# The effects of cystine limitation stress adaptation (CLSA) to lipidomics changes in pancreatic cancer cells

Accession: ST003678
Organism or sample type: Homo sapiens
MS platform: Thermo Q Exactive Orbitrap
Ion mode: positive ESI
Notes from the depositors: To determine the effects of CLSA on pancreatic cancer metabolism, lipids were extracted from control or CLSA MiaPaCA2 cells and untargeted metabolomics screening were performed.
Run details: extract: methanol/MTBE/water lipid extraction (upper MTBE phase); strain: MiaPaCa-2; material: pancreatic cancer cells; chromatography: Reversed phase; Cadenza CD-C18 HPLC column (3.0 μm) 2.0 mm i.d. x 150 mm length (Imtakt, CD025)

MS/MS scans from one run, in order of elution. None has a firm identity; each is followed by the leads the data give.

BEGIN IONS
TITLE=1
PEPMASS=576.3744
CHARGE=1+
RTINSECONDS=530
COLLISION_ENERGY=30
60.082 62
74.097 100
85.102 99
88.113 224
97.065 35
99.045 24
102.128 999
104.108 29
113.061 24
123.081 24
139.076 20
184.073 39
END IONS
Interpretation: Candidate ion formulas, none certain: C29H54NO10+ 0.78. By mass alone: 102.128 C6H16N+, 88.113 C5H14N+, 85.102 C6H13+, 74.097 C4H12N+, 60.082 C3H10N+.

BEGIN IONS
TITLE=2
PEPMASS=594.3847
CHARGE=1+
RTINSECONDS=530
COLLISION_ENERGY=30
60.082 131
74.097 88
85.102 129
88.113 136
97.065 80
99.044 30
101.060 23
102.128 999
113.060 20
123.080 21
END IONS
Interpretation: Candidate ion formulas, none certain: C29H56NO11+ 0.70. Under C29H56NO11+: fragment formulas: 97.065 C6H9O+, 85.102 C6H13+.

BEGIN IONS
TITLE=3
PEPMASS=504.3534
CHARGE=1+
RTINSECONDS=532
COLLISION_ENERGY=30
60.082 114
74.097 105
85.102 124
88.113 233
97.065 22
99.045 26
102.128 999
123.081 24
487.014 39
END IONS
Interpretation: Candidate ion formulas, none certain: C26H50NO8+ 0.88. Under C26H50NO8+: fragment formulas: 102.128 C6H16N+, 88.113 C5H14N+, 85.102 C6H13+, 74.097 C4H12N+, 60.082 C3H10N+. The spectrum may be mixed.

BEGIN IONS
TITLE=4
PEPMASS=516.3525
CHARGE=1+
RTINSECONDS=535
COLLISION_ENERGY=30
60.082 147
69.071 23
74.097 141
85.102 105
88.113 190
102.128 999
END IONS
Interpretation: Candidate ion formulas, none certain: C27H50NO8+ 0.66. By mass alone: 102.128 C6H16N+, 88.113 C5H14N+, 85.102 C6H13+, 74.097 C4H12N+.

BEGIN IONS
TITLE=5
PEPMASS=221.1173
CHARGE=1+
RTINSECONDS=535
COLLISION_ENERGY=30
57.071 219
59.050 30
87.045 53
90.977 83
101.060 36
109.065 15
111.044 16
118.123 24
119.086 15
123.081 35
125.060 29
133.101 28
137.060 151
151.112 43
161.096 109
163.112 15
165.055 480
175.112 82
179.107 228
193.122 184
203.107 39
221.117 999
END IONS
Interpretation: Likely formula C13H16O3 ([M+H]+, ion C13H17O3+). Estimated probability 0.80.
Fragment ions: 221.117: C13H17O3+ precursor; 203.107: C13H15O2+ loss of H2O; 193.122: C12H17O2+ loss of CO; 179.107: C11H15O2+ loss of C2H2O; 175.112: C12H15O+ loss of CH2O2; 165.055: C9H9O3+ loss of C4H8; 161.096: C11H13O+ loss of C2H4O2; 151.112: C10H15O+ loss of C3H2O2; 137.060: C8H9O2+ loss of C5H8O; 133.101: C10H13+ loss of C3H4O3; 125.060: C7H9O2+ loss of C6H8O; 123.081: C8H11O+ loss of C5H6O2; 101.060: C5H9O2+; 87.045: C4H7O2+; 59.050: C3H7O+; 57.071: C4H9+

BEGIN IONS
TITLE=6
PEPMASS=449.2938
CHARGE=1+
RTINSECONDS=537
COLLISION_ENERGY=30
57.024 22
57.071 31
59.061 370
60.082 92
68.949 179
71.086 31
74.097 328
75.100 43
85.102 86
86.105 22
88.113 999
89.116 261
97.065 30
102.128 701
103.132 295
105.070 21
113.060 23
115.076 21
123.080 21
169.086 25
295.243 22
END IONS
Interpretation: By mass alone: 102.128 C6H16N+, 88.113 C5H14N+, 85.102 C6H13+, 74.097 C4H12N+, 60.082 C3H10N+.

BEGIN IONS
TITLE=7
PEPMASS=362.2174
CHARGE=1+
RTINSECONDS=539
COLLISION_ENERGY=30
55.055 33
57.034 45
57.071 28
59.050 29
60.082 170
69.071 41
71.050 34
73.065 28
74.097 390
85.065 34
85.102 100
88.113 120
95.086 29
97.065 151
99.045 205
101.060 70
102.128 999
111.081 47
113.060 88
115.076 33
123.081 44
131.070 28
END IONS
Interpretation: Ion formula probably C17H32NO7+. Estimated probability 0.88.
Fragment ions: 123.081: C8H11O+; 113.060: C6H9O2+; 111.081: C7H11O+; 101.060: C5H9O2+; 99.045: C5H7O2+; 97.065: C6H9O+; 85.102: C6H13+; 69.071: C5H9+; 57.034: C3H5O+

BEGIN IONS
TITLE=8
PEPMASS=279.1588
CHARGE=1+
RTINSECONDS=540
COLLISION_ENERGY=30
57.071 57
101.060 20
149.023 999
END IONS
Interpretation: Likely formula C16H22O4 ([M+H]+, ion C16H23O4+). Class: Benzene and substituted derivatives. Estimated probability 0.99.
Ranked candidates for C16H22O4 [M+H]+: 0.30 Dibutyl phthalate, CCCCOC(=O)c1ccccc1C(=O)OCCCC; 0.11 Diisobutyl phthalate, CC(C)COC(=O)c1ccccc1C(=O)OCC(C)C; 0.59 other
Fragment ions: 149.023: C8H5O3+; 57.071: C4H9+

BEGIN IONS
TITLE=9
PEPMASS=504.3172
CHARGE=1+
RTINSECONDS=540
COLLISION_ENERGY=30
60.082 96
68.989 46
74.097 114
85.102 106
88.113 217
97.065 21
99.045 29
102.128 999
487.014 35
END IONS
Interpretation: Candidate ion formulas, none certain: C25H46NO9+ 0.88. By mass alone: 102.128 C6H16N+, 88.113 C5H14N+, 85.102 C6H13+, 74.097 C4H12N+, 60.082 C3H10N+. The spectrum may be mixed.

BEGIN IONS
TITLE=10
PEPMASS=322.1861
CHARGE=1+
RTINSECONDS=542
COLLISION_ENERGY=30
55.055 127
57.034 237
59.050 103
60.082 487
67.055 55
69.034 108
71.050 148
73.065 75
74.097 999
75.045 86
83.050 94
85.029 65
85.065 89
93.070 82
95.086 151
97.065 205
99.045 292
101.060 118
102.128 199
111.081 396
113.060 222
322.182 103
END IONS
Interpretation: Ion formula probably C14H28NO7+. Estimated probability 0.76.
Fragment ions: 113.060: C6H9O2+; 111.081: C7H11O+; 101.060: C5H9O2+; 99.045: C5H7O2+; 97.065: C6H9O+; 95.086: C7H11+; 93.070: C7H9+; 85.065: C5H9O+; 85.029: C4H5O2+; 83.050: C5H7O+; 75.045: C3H7O2+; 73.065: C4H9O+; 71.050: C4H7O+; 69.034: C4H5O+; 67.055: C5H7+; 59.050: C3H7O+; 57.034: C3H5O+; 55.055: C4H7+

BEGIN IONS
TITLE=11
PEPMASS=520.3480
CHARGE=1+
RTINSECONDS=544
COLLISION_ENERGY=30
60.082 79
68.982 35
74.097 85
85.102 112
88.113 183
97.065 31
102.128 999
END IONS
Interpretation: Candidate ion formulas, none certain: C26H50NO9+ 0.88. Under C26H50NO9+: fragment formulas: 102.128 C6H16N+, 88.113 C5H14N+, 85.102 C6H13+, 74.097 C4H12N+, 60.082 C3H10N+.

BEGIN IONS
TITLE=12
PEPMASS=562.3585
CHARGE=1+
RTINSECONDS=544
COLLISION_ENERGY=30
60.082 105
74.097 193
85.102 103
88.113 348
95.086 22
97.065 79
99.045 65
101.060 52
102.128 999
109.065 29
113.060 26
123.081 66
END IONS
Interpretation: Candidate ion formulas, none certain: C28H52NO10+ 0.79. Under C28H52NO10+: fragments: 123.081 C8H11O+, 101.060 C5H9O2+, 99.045 C5H7O2+, 97.065 C6H9O+, 85.102 C6H13+.

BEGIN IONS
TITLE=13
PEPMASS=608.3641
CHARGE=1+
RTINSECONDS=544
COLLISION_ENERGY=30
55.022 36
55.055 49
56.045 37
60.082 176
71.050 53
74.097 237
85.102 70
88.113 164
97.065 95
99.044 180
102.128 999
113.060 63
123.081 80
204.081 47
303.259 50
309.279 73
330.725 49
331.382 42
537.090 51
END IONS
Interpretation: Candidate ion formulas, none certain: C29H54NO12+ 0.71. Under C29H54NO12+: main product ions: 309.279 C20H37O2+, 204.081 C15H10N+, 123.081 C8H11O+, 113.060 C6H9O2+, 99.044 C5H7O2+, 97.065 C6H9O+, 85.102 C6H13+, 71.050 C4H7O+, 55.055 C4H7+.

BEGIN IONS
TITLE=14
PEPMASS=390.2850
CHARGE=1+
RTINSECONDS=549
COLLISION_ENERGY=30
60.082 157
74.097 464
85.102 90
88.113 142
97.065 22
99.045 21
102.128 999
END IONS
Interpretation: By mass alone: 102.128 C6H16N+, 88.113 C5H14N+, 85.102 C6H13+, 74.097 C4H12N+, 60.082 C3H10N+.

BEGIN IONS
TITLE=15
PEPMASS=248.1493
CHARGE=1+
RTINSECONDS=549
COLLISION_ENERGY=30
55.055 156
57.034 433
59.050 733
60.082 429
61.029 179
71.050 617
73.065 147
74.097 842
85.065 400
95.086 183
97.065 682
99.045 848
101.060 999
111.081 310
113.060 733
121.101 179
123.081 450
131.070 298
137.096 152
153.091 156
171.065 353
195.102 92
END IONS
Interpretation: Ion formula probably C11H22NO5+. Estimated probability 0.87.
Fragment ions: 195.102: C11H15O3+ loss of 2 H2O + NH3; 171.065: C8H11O4+ loss of C3H11NO; 153.091: C9H13O2+ loss of C2H9NO3; 137.096: C9H13O+; 131.070: C6H11O3+; 123.081: C8H11O+; 121.101: C9H13+; 113.060: C6H9O2+; 111.081: C7H11O+; 101.060: C5H9O2+; 99.045: C5H7O2+; 97.065: C6H9O+; 95.086: C7H11+; 85.065: C5H9O+; 73.065: C4H9O+; 71.050: C4H7O+; 61.029: C2H5O2+; 59.050: C3H7O+; 57.034: C3H5O+; 55.055: C4H7+
